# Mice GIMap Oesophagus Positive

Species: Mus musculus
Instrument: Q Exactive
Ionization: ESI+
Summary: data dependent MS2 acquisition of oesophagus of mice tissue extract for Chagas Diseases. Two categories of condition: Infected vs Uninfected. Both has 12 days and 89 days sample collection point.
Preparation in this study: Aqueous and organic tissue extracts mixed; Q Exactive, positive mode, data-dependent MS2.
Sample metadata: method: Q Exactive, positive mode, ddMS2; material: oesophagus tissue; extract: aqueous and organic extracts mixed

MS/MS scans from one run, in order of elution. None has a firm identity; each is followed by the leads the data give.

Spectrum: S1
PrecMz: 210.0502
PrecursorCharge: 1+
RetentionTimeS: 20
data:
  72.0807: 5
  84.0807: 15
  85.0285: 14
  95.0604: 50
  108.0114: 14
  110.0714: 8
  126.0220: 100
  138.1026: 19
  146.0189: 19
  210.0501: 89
By mass alone: 110.0714 C5H8N3+, 95.0604 C5H7N2+, 85.0285 C4H5O2+.

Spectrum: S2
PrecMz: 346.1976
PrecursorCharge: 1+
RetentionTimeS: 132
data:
  70.0652: 15  # C4H8N+
  72.0808: 42  # C4H10N+
  84.0808: 9  # C5H10N+
  86.0964: 45  # C5H12N+
  90.0550: 59  # C3H8NO2+
  132.0768: 100  # C4H10N3O2+
  185.1648: 11  # C10H21N2O+
  215.1029: 9  # C9H15N2O4+
  328.1867: 13  # C15H26N3O5+ (loss of H2O)
  346.1970: 79  # precursor
Likely formula C15H27N3O6 ([M+H]+, ion C15H28N3O6+). A better scan would help confirm this.
Candidates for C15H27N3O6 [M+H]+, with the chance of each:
  Val-Asp-Ile, CCC(C)C(NC(=O)C(CC(=O)O)NC(=O)C(N)C(C)C)C(=O)O (0.07)
  Val-Asp-Leu, CC(C)CC(NC(=O)C(CC(=O)O)NC(=O)C(N)C(C)C)C(=O)O (0.05)
  other (0.88)

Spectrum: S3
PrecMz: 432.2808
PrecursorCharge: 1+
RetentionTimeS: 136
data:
  70.0652: 75
  72.0808: 34
  84.0445: 26
  84.0808: 44
  86.0964: 52
  89.0597: 100  # C4H9O2+
  110.0713: 27
  129.1022: 24
  133.0860: 57  # C6H13O3+
  415.2539: 32  # C18H39O10+ (loss of NH3)
Tentative composition C18H42NO10+. A better scan would help confirm this.
